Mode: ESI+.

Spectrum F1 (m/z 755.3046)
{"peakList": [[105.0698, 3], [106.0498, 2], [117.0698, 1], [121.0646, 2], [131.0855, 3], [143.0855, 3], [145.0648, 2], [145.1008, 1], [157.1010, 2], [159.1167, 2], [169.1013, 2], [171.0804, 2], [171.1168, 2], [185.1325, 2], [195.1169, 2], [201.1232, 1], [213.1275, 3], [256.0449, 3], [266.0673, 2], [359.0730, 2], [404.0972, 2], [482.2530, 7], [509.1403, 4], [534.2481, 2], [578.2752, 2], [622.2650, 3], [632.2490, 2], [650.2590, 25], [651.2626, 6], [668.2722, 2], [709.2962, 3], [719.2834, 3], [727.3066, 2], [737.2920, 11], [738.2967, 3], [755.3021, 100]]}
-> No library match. Formula candidates: C38H47N2O14+, score 0.21. Precursor loses H2O to 737.2920, 2 H2O to 719.2834. Low-mass fragments fit 171.1168 C13H15+, 169.1013 C13H13+, 159.1167 C12H15+, 157.1010 C12H13+, 145.1008 C11H13+, 143.0855 C11H11+, 131.0855 C10H11+, 117.0698 C9H9+, 106.0498 C3H8NO3+, 105.0698 C8H9+. tR 4.3 min.

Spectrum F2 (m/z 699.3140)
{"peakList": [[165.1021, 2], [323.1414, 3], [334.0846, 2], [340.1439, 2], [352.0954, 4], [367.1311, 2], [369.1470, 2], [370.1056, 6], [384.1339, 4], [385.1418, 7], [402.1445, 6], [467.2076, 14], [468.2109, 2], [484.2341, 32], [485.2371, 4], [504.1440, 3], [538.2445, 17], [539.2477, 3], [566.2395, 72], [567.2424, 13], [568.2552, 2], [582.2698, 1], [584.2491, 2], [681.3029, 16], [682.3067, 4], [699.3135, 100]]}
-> Best ion formula, uncertain: C32H48N6NaO8S+. This ion alone may not settle the call. tR 4.2 min.
Peaks: 681.3029 C32H46N6NaO7S+ loss of H2O; 699.3135 C32H48N6NaO8S+ (precursor)

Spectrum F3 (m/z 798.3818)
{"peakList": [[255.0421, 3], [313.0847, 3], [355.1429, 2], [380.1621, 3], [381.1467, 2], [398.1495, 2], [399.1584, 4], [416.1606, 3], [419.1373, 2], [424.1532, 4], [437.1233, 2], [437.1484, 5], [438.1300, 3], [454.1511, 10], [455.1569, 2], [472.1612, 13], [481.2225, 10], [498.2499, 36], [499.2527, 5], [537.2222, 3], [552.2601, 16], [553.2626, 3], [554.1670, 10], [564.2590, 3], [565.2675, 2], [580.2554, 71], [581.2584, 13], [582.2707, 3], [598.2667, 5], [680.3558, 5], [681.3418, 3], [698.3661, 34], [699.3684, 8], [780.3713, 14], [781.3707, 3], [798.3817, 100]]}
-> Best ion formula, uncertain: C42H52N7O9+. This ion alone may not settle the call. tR 4.6 min.
Peaks: 437.1484 C27H21N2O4+; 554.1670 C29H24N5O7+; 598.2667 C33H36N5O6+; 681.3418 C38H45N6O6+ loss of C4H7NO3; 698.3661 C38H48N7O6+ loss of C4H4O3; 780.3713 C42H50N7O8+ loss of H2O; 798.3817 C42H52N7O9+ (precursor)

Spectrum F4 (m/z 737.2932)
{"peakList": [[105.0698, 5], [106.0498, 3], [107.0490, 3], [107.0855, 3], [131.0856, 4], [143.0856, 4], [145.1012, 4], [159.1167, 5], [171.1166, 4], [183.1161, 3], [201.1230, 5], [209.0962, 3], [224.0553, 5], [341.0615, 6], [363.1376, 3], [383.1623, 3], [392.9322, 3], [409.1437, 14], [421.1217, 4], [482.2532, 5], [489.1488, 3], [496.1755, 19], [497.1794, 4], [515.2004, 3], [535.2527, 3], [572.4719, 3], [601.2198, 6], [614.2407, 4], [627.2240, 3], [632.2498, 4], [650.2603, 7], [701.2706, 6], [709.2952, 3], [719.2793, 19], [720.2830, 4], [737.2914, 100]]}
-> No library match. Formula candidates: C36H44F3N2O11+, score 0.78; C38H45N2O13+, score 0.17. If right, neutral C36H43F3N2O11, [M+H]+. Assuming C36H44F3N2O11+: fragments: 719.2793 C36H42F3N2O10+, 709.2952 C35H44F3N2O10+, 701.2706 C36H40F3N2O9+, 627.2240 C33H36FO11+, 183.1161 C14H15+, 171.1166 C13H15+, 159.1167 C12H15+, 145.1012 C11H13+, 143.0856 C11H11+, 131.0856 C10H11+, 107.0855 C8H11+, 107.0490 C7H7O+, 106.0498 C3H8NO3+, 105.0698 C8H9+. Precursor loses 2 H2O to 701.2706. tR 4.5 min.

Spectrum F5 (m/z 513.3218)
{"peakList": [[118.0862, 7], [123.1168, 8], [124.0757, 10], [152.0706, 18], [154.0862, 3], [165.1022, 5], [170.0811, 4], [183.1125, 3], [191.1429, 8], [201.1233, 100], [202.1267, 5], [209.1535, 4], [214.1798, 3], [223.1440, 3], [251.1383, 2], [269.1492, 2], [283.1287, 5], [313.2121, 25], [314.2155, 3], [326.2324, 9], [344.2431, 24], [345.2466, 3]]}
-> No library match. Formula: undetermined. Low-mass fragments fit 123.1168 C9H15+, 118.0862 C5H12NO2+. tR 4.8 min.

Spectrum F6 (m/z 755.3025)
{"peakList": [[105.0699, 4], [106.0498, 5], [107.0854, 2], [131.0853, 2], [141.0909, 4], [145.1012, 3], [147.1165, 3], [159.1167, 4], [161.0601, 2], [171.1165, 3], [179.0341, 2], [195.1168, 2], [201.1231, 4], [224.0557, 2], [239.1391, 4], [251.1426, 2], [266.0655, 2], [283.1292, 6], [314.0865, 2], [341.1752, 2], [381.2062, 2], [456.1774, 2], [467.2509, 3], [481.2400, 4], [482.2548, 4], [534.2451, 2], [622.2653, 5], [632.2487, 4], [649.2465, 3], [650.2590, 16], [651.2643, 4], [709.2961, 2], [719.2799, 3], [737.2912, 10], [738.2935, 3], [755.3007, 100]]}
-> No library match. Formula candidates: C38H47N2O14+, score 0.50. If right, neutral C38H46N2O14, [M+H]+. Assuming C38H47N2O14+: main product ions: 737.2912 C38H45N2O13+, 719.2799 C38H43N2O12+, 709.2961 C37H45N2O12+, 650.2590 C35H40NO11+, 649.2465 C32H41O14+, 632.2487 C35H38NO10+, 622.2653 C34H40NO10+, 482.2548 C28H36NO6+, 381.2062 C24H29O4+, 341.1752 C21H25O4+, 314.0865 C13H16NO8+, 283.1292 C13H19N2O5+, 266.0655 C12H12NO6+, 251.1426 C18H19O+, 239.1391 C12H19N2O3+, 224.0557 C10H10NO5+, 195.1168 C15H15+, 179.0341 C9H7O4+, 171.1165 C13H15+, 161.0601 C10H9O2+, 159.1167 C12H15+, 147.1165 C11H15+, 145.1012 C11H13+, 141.0909 C8H13O2+, 131.0853 C10H11+, 107.0854 C8H11+, 106.0498 C3H8NO3+, 105.0699 C8H9+. Precursor loses H2O to 737.2912, 2 H2O to 719.2799, CH2O2 to 709.2961. tR 4.3 min.

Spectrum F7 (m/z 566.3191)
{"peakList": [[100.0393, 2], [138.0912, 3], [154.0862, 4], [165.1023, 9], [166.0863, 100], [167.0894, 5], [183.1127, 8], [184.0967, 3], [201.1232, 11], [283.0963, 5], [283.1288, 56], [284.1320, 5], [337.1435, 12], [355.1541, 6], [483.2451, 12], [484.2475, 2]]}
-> Likely formula C27H40N4O8 ([M+NH4]+, ion C27H44N5O8+). This scan alone may not settle the call. tR 4.1 min.
Peaks: 154.0862 C8H12NO2+; 165.1023 C9H13N2O+; 166.0863 C9H12NO2+; 183.1127 C9H15N2O2+; 283.1288 C13H19N2O5+; 483.2451 C22H35N4O8+ loss of C5H9N

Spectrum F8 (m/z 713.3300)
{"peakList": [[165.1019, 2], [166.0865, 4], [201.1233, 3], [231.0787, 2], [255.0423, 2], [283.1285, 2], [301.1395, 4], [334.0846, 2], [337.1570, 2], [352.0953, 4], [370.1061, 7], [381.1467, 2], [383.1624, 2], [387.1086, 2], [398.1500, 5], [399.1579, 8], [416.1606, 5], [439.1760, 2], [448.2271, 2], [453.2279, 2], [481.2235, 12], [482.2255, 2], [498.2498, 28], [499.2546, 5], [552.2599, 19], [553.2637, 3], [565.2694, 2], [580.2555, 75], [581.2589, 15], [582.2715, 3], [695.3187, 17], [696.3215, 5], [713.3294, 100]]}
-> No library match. Formula candidates: C37H49N2O12+, score 0.14. Precursor loses H2O to 695.3187. tR 4.6 min.

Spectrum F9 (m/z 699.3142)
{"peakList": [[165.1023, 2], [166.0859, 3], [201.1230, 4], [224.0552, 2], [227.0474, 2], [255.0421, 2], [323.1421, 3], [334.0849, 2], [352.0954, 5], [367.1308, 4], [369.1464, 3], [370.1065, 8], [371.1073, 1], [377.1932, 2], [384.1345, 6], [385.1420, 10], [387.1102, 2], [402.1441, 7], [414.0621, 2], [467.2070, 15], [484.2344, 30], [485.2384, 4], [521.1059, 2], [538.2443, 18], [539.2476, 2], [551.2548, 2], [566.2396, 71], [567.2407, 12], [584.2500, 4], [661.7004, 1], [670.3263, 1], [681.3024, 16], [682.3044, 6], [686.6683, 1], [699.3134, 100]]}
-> Best ion formula, uncertain: C32H48N6NaO8S+. This ion alone may not settle the call. tR 4.3 min.
Peaks: 681.3024 C32H46N6NaO7S+ loss of H2O; 699.3134 C32H48N6NaO8S+ (precursor)

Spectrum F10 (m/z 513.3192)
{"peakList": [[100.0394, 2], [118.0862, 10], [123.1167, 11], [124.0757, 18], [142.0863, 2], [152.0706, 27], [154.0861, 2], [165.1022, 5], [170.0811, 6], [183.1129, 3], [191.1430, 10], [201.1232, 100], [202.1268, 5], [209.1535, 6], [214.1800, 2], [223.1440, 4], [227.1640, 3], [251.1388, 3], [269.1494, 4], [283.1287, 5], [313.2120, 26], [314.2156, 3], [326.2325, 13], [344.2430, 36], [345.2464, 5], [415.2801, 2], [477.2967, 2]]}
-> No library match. Formula candidates: C26H45N2O8+, score 0.08. Low-mass fragments fit 123.1167 C9H15+, 118.0862 C5H12NO2+. tR 4.7 min.

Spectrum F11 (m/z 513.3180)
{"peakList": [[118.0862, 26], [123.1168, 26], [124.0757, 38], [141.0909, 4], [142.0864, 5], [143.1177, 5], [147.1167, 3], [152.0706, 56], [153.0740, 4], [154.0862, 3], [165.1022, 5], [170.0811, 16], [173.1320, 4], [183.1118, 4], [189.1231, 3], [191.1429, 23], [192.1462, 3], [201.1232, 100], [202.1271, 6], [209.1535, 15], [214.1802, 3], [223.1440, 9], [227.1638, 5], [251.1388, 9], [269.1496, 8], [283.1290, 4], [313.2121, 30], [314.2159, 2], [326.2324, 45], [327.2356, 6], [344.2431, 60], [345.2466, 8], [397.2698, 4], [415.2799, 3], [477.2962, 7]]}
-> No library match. Formula candidates: C26H45N2O8+, score 0.64. If right, neutral C26H44N2O8, [M+H]+. Assuming C26H45N2O8+: assigned ions: 477.2962 C26H41N2O6+, 344.2431 C18H34NO5+, 326.2324 C18H32NO4+, 313.2121 C16H29N2O4+, 269.1496 C13H21N2O4+, 251.1388 C13H19N2O3+, 227.1638 C13H23O3+, 223.1440 C12H19N2O2+, 209.1535 C13H21O2+, 191.1429 C13H19O+, 173.1320 C13H17+, 170.0811 C8H12NO3+, 165.1022 C9H13N2O+, 152.0706 C8H10NO2+, 143.1177 C7H15N2O+, 142.0864 C7H12NO2+, 124.0757 C7H10NO+, 123.1168 C9H15+, 118.0862 C5H12NO2+. tR 4.8 min.

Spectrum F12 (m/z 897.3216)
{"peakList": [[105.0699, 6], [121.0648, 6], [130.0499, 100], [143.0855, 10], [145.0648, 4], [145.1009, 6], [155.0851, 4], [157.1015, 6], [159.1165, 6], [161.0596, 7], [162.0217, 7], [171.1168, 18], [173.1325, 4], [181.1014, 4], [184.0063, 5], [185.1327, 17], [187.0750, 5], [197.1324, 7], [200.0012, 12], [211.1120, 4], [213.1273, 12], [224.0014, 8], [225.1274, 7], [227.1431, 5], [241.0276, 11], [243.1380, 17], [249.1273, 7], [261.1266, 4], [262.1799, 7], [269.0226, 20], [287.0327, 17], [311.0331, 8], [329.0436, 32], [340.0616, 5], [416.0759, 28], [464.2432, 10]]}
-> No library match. Formula: undetermined. Low-mass fragments fit 171.1168 C13H15+, 159.1165 C12H15+, 157.1015 C12H13+, 145.1009 C11H13+, 143.0855 C11H11+, 130.0499 C5H8NO3+, 105.0699 C8H9+. tR 4.7 min.

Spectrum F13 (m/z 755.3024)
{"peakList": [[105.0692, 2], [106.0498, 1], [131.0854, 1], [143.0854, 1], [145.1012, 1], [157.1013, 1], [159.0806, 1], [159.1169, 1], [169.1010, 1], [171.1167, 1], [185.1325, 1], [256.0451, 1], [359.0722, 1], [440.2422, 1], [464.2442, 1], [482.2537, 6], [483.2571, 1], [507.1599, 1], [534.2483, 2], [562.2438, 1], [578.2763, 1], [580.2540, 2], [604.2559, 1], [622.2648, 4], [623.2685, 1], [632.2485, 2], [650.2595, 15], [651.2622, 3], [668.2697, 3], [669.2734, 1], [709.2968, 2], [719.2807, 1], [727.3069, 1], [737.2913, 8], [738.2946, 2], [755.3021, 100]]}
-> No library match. Formula candidates: C38H47N2O14+, score 0.51. If right, neutral C38H46N2O14, [M+H]+. Assuming C38H47N2O14+: fragments: 737.2913 C38H45N2O13+, 727.3069 C37H47N2O13+, 719.2807 C38H43N2O12+, 709.2968 C37H45N2O12+, 668.2697 C35H42NO12+, 650.2595 C35H40NO11+, 632.2485 C35H38NO10+, 622.2648 C34H40NO10+, 604.2559 C34H38NO9+, 580.2540 C32H38NO9+, 578.2763 C33H40NO8+, 562.2438 C32H36NO8+, 534.2483 C31H36NO7+, 507.1599 C23H27N2O11+, 482.2537 C28H36NO6+, 464.2442 C28H34NO5+, 440.2422 C26H34NO5+, 256.0451 C10H10NO7+, 185.1325 C14H17+, 171.1167 C13H15+, 169.1010 C13H13+, 159.1169 C12H15+, 159.0806 C11H11O+, 157.1013 C12H13+, 145.1012 C11H13+, 143.0854 C11H11+, 131.0854 C10H11+, 106.0498 C3H8NO3+, 105.0692 C8H9+. Precursor loses H2O to 737.2913, CH2O2 to 709.2968. tR 4.2 min.

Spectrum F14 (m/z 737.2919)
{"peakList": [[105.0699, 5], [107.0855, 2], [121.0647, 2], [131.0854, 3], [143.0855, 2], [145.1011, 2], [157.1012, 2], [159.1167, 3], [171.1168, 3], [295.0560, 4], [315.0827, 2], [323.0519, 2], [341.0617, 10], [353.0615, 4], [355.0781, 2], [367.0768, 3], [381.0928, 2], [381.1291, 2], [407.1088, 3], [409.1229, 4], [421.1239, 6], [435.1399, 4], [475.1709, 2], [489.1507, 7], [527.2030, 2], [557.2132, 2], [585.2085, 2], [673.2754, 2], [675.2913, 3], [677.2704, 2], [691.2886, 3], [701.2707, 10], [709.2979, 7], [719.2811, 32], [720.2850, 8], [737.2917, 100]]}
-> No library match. Formula candidates: C38H45N2O13+, score 0.51. If right, neutral C38H44N2O13, [M+H]+. Assuming C38H45N2O13+: main product ions: 719.2811 C38H43N2O12+, 709.2979 C37H45N2O12+, 701.2707 C38H41N2O11+, 691.2886 C37H43N2O11+, 677.2704 C36H41N2O11+, 675.2913 C37H43N2O10+, 673.2754 C37H41N2O10+, 585.2085 C29H33N2O11+, 557.2132 C28H33N2O10+, 527.2030 C27H31N2O9+, 489.1507 C23H25N2O10+, 475.1709 C23H27N2O9+, 435.1399 C20H23N2O9+, 421.1239 C19H21N2O9+, 409.1229 C18H21N2O9+, 407.1088 C18H19N2O9+, 355.0781 C14H15N2O9+, 341.0617 C13H13N2O9+, 323.0519 C13H11N2O8+, 315.0827 C12H15N2O8+, 295.0560 C12H11N2O7+, 171.1168 C13H15+, 159.1167 C12H15+, 157.1012 C12H13+, 145.1011 C11H13+, 143.0855 C11H11+, 131.0854 C10H11+, 121.0647 C8H9O+, 107.0855 C8H11+, 105.0699 C8H9+. Precursor loses H2O to 719.2811, CO to 709.2979, 2 H2O to 701.2707, CH2O2 to 691.2886. tR 4.4 min.

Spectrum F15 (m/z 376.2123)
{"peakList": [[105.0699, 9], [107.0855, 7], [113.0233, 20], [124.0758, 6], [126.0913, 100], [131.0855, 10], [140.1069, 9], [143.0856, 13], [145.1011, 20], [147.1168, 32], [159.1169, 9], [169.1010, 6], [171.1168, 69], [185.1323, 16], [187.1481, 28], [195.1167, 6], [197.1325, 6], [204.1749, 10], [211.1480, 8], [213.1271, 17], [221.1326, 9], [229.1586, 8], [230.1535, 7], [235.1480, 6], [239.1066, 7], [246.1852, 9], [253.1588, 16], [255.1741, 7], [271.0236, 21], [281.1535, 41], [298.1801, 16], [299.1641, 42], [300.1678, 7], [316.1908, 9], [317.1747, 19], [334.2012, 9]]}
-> Best ion formula, uncertain: C21H30NO5+. tR 4.8 min.
Peaks: 105.0699 C8H9+; 107.0855 C8H11+; 113.0233 C5H5O3+; 124.0758 C7H10NO+; 126.0913 C7H12NO+; 131.0855 C10H11+; 140.1069 C8H14NO+; 143.0856 C11H11+; 145.1011 C11H13+; 147.1168 C11H15+; 159.1169 C12H15+; 169.1010 C13H13+; 171.1168 C13H15+; 185.1323 C14H17+ loss of C7H13NO5; 187.1481 C14H19+ loss of C7H11NO5; 195.1167 C15H15+ loss of C6H15NO5; 197.1325 C15H17+ loss of C6H13NO5; 204.1749 C14H22N+ loss of C7H8O5; 211.1480 C16H19+ loss of C5H11NO5; 213.1271 C15H17O+ loss of C6H13NO4; 229.1586 C16H21O+ loss of C5H9NO4; 230.1535 C15H20NO+ loss of C6H10O4; 235.1480 C18H19+ loss of C3H11NO5; 246.1852 C16H24NO+ loss of C5H6O4; 253.1588 C18H21O+ loss of C3H9NO4; 255.1741 C18H23O+ loss of C3H7NO4; 281.1535 C19H21O2+ loss of C2H9NO3; 298.1801 C19H24NO2+ loss of C2H6O3; 299.1641 C19H23O3+ loss of C2H7NO2; 316.1908 C19H26NO3+ loss of C2H4O2; 317.1747 C19H25O4+ loss of C2H5NO; 334.2012 C19H28NO4+ loss of C2H2O

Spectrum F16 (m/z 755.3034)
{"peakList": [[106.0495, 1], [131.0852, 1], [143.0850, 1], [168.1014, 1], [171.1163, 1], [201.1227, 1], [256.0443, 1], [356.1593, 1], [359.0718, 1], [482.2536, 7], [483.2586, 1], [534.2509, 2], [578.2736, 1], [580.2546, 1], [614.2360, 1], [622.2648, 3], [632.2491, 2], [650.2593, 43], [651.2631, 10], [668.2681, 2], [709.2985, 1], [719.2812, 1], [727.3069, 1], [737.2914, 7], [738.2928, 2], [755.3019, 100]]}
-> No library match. Formula candidates: C38H47N2O14+, score 0.45. Precursor loses H2O to 737.2914. tR 4.1 min.

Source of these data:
Organism or sample type: Streptomyces sp.
Mass spectrometer: Q Exactive
Preparation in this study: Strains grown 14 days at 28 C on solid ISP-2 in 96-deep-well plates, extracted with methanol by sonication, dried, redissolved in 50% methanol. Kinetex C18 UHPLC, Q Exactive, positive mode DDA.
Sample metadata: medium: ISP-2 agar; material: culture extract; extract: methanol; method: C18 reversed phase, positive mode DDA, Q Exactive; time: 14 days
Dataset: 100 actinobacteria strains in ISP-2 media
